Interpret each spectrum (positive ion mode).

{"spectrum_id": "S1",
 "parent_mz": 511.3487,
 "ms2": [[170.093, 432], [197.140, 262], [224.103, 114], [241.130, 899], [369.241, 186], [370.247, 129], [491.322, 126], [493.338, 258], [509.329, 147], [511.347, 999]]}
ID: Best ion formula, uncertain: C26H47N4O6+. Estimated probability 0.52. Observed at 271 s.
Peak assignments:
170.093 = C7H12N3O2+
197.140 = C9H17N4O+
224.103 = C10H14N3O3+
241.130 = C10H17N4O3+
370.247 = C19H34N2O5+•
493.338 = C26H45N4O5+ (loss of H2O)
511.347 = C26H47N4O6+ (precursor)

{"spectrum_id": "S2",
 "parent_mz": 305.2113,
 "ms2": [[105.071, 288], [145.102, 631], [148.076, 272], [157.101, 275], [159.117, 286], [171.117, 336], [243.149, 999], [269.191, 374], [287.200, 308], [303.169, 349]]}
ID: C19H29O3+; most likely C19H28O3 as [M+H]+. No structure assigned. Observed at 310 s.

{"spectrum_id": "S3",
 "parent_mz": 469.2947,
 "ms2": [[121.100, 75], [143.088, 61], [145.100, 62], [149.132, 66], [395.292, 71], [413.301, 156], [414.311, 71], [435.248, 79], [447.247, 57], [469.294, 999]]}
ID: Best ion formula, uncertain: C27H42NaO5+. A better scan would help confirm this. Observed at 355 s.

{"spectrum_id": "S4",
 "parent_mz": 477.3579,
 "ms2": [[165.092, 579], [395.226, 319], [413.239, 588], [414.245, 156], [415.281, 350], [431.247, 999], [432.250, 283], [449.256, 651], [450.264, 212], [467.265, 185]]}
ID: Best ion formula, uncertain: C29H49O5+. Another ion of the same compound would help confirm this. Much of the strong signal is not assigned to this ion. Observed at 378 s.

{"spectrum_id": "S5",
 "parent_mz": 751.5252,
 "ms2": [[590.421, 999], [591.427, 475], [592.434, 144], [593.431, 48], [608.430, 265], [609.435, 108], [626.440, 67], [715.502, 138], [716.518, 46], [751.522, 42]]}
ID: Tentative formulas, best first: C38H76N2O10P+ 0.15. Observed at 463 s.

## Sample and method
Species: Acinonyx jubatus
MS platform: maXis
Study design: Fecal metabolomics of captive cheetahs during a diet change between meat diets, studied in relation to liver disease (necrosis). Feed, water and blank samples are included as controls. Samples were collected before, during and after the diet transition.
Sample metadata: time: Day 11; health: healthy; method: C18 positive ESI maXis; treatment: diet change to new meat diet; material: feces
Title: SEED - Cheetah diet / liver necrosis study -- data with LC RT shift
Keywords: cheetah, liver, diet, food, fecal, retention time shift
